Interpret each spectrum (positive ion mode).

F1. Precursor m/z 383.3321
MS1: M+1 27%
strong (>30%): 383.3321 [C27H43O+ (precursor)]
weak (<5%): 81.0708 [C6H9+] 88.8915 95.0863 [C7H11+] 109.1021 [C8H13+] 121.1030 123.1178 [C9H15+] 124.0021 131.1487 157.1019 [C12H13+] 163.1489 [C12H19+] 198.0312 226.0216 247.2423 365.3217
ID: Ion C27H43O+, likely [M+H]+ of C27H42O; structure open. (p = 0.79). Retention 1160 s. Collision energy 25.
Possible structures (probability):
  3,5-cholestadien-7-one, CC(C)CCCC(C)C1CCC2C3C(=O)C=C4C=CCCC4(C)C3CCC12C as [M+H]+, p=0.51
  CC(C)CCCC(C)C1CCC2C3=CC=C4CC(=O)CCC4(C)C3CCC21C as [M+H]+, p=0.13
  7-Oxocholesterol, CC(C)CCCC(C)C1CCC2C3C(=O)C=C4CC(O)CCC4(C)C3CCC12C as [M+H-H2O]+, p=0.04
  CC(C)CCCC(C)C1CCC2C3C(C=O)=C4C=CCCC4(C)C3CCC12C as [M+H]+, p=0.04
  none of these, p=0.28

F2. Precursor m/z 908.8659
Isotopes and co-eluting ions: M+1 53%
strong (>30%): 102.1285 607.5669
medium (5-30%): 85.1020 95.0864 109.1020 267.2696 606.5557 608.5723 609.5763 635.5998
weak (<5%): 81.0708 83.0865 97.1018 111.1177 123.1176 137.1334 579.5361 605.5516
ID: Composition C57H114NO6+; not identified further. Retention 1147 s. Collision energy 25.

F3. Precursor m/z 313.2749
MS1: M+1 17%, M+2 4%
strong (>30%): 271.2274 313.2746 [C19H37O3+ (precursor)]
medium (5-30%): 81.0709 [C6H9+] 83.0864 [C6H11+] 85.1021 [C6H13+] 95.0864 [C7H11+] 97.1021 [C7H13+] 109.1021 [C8H13+] 111.1176 [C8H15+] 121.1020 123.1177 [C9H15+] 137.1332 [C10H17+] 217.1956 235.2070 [C16H27O+ loss of C3H10O2] 253.2168 257.2477 277.2164 295.2287
ID: Composition C19H37O3+; not identified further. Possibly formed in the source. (p = 0.99). Retention 1160 s. Collision energy 25.

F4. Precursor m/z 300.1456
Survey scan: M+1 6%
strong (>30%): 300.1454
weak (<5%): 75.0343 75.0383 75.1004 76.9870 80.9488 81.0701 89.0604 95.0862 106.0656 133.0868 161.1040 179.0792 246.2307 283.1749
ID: Tentative composition C14H22NO6+. This spectrum alone may not be enough to confirm it. Retention 1178 s. Collision energy 25.

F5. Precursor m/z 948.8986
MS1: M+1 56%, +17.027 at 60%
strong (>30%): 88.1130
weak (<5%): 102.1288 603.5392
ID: Composition C60H118NO6+; not identified further. This scan alone may not settle the call. (p = 0.94). Retention 1141 s. Collision energy 25.

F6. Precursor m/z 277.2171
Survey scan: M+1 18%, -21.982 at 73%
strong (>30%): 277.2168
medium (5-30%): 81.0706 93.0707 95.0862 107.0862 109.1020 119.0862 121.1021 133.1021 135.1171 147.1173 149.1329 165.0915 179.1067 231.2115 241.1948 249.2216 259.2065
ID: Precursor loses H2O to 259.2065, CH2O2 to 231.2115. Fragments with one fitting formula: 133.1021 C10H13+, 119.0862 C9H11+, 109.1020 C8H13+, 107.0862 C8H11+, 95.0862 C7H11+, 93.0707 C7H9+, 81.0706 C6H9+. Retention 1146 s. Collision energy 25.

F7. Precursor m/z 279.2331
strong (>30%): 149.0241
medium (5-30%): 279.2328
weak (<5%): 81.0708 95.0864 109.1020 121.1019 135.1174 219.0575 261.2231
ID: Composition C18H31O2+; not identified further. Some main peaks are unassigned, so the spectrum may be mixed. The spectrum may be mixed. Retention 1153 s. Collision energy 25.

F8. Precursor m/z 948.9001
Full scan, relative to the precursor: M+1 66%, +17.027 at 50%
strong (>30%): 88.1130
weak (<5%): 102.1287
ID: Tentative composition C60H118NO6+. (p = 0.82). Retention 1165 s. Collision energy 25.

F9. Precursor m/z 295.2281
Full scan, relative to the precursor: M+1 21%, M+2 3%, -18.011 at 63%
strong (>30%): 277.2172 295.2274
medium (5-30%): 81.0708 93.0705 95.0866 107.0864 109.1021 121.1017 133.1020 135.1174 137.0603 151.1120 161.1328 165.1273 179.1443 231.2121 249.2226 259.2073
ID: Precursor loses 2 H2O to 259.2073, CH2O2 to 249.2226, CH2O2 + H2O to 231.2121. Fragments with one fitting formula: 135.1174 C10H15+, 133.1020 C10H13+, 109.1021 C8H13+, 107.0864 C8H11+, 95.0866 C7H11+, 93.0705 C7H9+, 81.0708 C6H9+. Retention 1152 s. Collision energy 25.

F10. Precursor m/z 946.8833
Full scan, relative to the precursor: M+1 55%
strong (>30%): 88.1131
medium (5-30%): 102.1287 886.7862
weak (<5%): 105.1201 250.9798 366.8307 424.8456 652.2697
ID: Tentative composition C60H116NO6+. (p = 0.75). Retention 1163 s. Collision energy 25.

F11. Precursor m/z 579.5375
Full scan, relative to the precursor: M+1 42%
strong (>30%): 579.5367 [C37H71O4+ (precursor)]
medium (5-30%): 81.0709 [C6H9+] 83.0865 [C6H11+] 85.1021 [C6H13+] 95.0864 [C7H11+] 97.1020 [C7H13+] 109.1020 [C8H13+] 123.1175 [C9H15+] 239.2377
weak (<5%): 85.0657 [C5H9O+] 111.1176 [C8H15+] 125.1334 [C9H17+] 137.1331 [C10H17+] 144.8776 151.1489 [C11H19+] 165.1650 [C12H21+] 221.2272 [C16H29+] 267.2686
ID: Ion C37H71O4+, likely [M+H-H2O]+ of C37H72O5; structure open. (p = 0.87). Retention 1142 s. Collision energy 25.

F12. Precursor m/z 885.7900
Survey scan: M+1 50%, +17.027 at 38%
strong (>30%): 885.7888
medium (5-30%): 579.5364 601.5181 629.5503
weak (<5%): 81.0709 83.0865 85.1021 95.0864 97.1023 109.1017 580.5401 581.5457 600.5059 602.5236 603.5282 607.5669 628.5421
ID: Fragments with one fitting formula: 109.1017 C8H13+, 97.1023 C7H13+, 95.0864 C7H11+, 85.1021 C6H13+, 83.0865 C6H11+, 81.0709 C6H9+. Retention 1137 s. Collision energy 25.

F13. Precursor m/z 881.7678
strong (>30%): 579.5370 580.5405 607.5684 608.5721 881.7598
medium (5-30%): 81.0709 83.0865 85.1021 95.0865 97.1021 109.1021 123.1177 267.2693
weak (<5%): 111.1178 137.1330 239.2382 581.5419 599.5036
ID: Fragments with one fitting formula: 123.1177 C9H15+, 109.1021 C8H13+, 97.1021 C7H13+, 95.0865 C7H11+, 85.1021 C6H13+, 83.0865 C6H11+, 81.0709 C6H9+. The spectrum may be mixed. Retention 1149 s. Collision energy 25.

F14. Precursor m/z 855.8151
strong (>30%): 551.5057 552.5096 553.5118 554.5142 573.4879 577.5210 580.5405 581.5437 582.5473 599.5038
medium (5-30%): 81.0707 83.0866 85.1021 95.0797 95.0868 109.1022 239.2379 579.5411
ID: Fragments with one fitting formula: 109.1022 C8H13+, 95.0868 C7H11+, 85.1021 C6H13+, 83.0866 C6H11+, 81.0707 C6H9+. The spectrum may be mixed. Retention 1141 s. Collision energy 25.

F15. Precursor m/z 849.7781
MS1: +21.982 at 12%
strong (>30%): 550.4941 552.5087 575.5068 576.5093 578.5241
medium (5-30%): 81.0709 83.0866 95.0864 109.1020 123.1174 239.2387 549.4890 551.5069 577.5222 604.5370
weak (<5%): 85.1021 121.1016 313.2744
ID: Tentative composition C53H102NO6+. The selected precursor is its M+1 isotope peak. Retention 1162 s. Collision energy 25.

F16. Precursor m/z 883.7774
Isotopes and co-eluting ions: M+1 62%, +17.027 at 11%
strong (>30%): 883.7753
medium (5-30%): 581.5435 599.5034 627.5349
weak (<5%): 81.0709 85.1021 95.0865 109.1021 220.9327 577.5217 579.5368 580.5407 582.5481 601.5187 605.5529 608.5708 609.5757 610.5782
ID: Tentative composition C55H104NaO6+. Retention 1143 s. Collision energy 25.

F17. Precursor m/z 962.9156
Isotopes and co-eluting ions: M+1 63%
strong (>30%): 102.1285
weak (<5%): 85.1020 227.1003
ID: Tentative composition C61H120NO6+. (p = 0.85). Retention 1136 s. Collision energy 25.

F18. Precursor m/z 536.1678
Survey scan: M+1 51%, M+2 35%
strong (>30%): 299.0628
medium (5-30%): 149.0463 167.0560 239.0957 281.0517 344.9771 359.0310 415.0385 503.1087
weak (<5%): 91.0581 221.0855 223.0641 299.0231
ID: Reads as siloxane background ion. (p = 0.95). Retention 1161 s. Collision energy 25.

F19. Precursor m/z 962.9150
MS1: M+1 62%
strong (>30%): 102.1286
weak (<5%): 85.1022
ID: Tentative composition C61H120NO6+. (p = 0.85). Retention 1174 s. Collision energy 25.

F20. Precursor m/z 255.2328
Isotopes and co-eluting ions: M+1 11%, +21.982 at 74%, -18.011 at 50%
strong (>30%): 81.0707 [C6H9+] 83.0866 [C6H11+] 93.0709 [C7H9+] 95.0865 [C7H11+] 97.0657 [C6H9O+] 97.1021 [C7H13+] 107.0865 [C8H11+] 109.1018 [C8H13+] 121.1020 123.1177 [C9H15+] 135.1176 [C10H15+] 139.1127 [C9H15O+] 149.1330 153.1280 [C10H17O+] 163.1489 219.2109 237.2229 [C16H29O+ loss of H2O] 255.2334 [C16H31O2+ (precursor)]
ID: Composition C16H31O2+; not identified further. (p = 1.00). Retention 1148 s. Collision energy 25.

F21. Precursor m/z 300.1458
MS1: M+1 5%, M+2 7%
strong (>30%): 300.1453 [C14H22NO6+ (precursor)]
weak (<5%): 75.0344 83.0865 [C6H11+] 88.0616 89.0602 [C4H9O2+] 95.0864 [C7H11+] 133.0861 [C6H13O3+] 168.0313 [C7H6NO4+] 282.1357 [C14H20NO5+ loss of H2O] 283.1755
ID: Tentative composition C14H22NO6+. This spectrum alone may not be enough to confirm it. (p = 0.66). Retention 1138 s. Collision energy 25.

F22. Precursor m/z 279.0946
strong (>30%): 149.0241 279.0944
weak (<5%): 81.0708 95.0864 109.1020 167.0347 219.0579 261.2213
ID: Composition C18H16OP+; not identified further. This scan alone may not settle the call. Some main peaks are unassigned, so the spectrum may be mixed. The spectrum may be mixed. Retention 1161 s. Collision energy 25.

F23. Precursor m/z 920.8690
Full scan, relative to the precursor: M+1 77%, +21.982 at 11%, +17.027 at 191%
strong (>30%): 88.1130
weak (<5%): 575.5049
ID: Tentative composition C58H114NO6+. This scan alone may not settle the call. (p = 0.82). Retention 1157 s. Collision energy 25.

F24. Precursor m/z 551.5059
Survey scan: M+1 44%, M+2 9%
strong (>30%): 551.5055 [C35H67O4+ (precursor)]
medium (5-30%): 81.0708 [C6H9+] 83.0865 [C6H11+] 85.1021 [C6H13+] 95.0864 [C7H11+] 97.1022 [C7H13+] 109.1020 [C8H13+] 123.1176 [C9H15+] 239.2379
weak (<5%): 111.1175 [C8H15+] 125.1333 [C9H17+] 137.1329 [C10H17+] 137.8697 151.1488 [C11H19+] 165.1644 [C12H21+] 221.2277 [C16H29+] 439.2056 495.2699
ID: Composition C35H67O4+; not identified further. Class: Glycerolipids. (p = 1.00). Retention 1140 s. Collision energy 25.

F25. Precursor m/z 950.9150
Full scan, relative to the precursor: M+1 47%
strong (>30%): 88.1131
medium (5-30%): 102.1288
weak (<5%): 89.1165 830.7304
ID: Tentative composition C60H120NO6+. (p = 0.64). Retention 1148 s. Collision energy 25.

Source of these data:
Organism or sample type: Mus musculus
Mass spectrometer: Thermo Q Exactive Plus Orbitrap
Sample: time: 16 weeks; method: positive mode, reversed phase C18; genotype: LBP overexpression knock-in (LBP KI/KI); treatment: high-fat diet; material: liver
Data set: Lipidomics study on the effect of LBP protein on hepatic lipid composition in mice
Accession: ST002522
